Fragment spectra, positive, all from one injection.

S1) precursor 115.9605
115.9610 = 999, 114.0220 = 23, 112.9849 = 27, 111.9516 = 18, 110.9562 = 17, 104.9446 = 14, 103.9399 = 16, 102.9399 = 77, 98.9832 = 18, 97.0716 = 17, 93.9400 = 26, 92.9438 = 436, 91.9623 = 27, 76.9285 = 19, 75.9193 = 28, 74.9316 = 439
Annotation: Likely inorganic or metal-containing ion. RT = 448 s

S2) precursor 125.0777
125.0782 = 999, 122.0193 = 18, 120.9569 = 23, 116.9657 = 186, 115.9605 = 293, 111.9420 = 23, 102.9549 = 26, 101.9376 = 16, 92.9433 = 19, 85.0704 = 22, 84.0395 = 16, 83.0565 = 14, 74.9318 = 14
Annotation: Likely inorganic or metal-containing ion. RT = 448 s

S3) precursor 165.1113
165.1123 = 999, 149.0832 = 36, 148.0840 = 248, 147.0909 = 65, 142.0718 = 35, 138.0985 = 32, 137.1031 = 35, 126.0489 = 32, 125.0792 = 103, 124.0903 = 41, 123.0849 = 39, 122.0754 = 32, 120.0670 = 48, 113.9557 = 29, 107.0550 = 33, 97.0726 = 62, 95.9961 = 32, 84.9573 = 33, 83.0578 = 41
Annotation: Mass differences fit NH3 to 148.0840. Ranked ion formulas (unconfirmed): C6H14N4Na+ (score 0.09, explains 47%). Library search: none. RT = 450 s

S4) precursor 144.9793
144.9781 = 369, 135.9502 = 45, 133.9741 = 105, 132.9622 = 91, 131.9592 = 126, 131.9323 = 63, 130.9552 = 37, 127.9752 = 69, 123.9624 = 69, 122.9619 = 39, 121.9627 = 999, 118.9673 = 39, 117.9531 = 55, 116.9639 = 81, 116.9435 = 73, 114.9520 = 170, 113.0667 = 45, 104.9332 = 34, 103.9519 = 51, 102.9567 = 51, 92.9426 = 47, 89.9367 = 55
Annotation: Likely inorganic or metal-containing ion. This scan alone may not settle the call. RT = 451 s

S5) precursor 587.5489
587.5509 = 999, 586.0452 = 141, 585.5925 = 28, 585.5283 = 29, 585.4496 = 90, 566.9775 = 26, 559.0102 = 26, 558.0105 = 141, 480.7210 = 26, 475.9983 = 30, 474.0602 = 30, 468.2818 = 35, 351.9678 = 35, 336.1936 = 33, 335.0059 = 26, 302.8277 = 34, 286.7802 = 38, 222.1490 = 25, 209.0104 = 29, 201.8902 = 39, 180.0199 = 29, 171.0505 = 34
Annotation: Ion formula C36H72N2NaO2+; adduct and structure open. Another ion of the same compound would help confirm this. RT = 442 s

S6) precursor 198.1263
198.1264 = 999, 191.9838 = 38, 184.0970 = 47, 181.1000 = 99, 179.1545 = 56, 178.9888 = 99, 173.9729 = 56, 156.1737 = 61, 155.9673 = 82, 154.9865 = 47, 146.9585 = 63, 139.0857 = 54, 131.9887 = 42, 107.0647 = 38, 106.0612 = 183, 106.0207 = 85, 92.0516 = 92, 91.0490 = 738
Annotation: Tentative composition C14H16N+. RT = 450 s

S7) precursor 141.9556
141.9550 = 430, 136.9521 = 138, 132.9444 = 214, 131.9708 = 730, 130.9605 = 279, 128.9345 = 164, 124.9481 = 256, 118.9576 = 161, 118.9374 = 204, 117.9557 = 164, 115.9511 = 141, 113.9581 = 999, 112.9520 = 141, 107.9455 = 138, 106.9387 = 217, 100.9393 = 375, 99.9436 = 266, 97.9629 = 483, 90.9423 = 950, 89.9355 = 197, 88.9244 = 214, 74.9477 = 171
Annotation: Likely inorganic or metal-containing ion. RT = 452 s

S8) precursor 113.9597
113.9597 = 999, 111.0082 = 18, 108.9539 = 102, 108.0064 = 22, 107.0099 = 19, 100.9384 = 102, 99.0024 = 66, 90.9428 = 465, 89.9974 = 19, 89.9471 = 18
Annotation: Likely inorganic or metal-containing ion. This scan alone may not settle the call. RT = 451 s

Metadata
Organism or sample type: Homo sapiens
Mass spectrometer: maXis
Study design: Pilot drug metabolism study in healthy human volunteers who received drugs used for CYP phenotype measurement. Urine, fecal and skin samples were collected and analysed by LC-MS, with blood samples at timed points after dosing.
Clinical group: healthy
Material: urine
Data set: DrugMetabolism
Keywords: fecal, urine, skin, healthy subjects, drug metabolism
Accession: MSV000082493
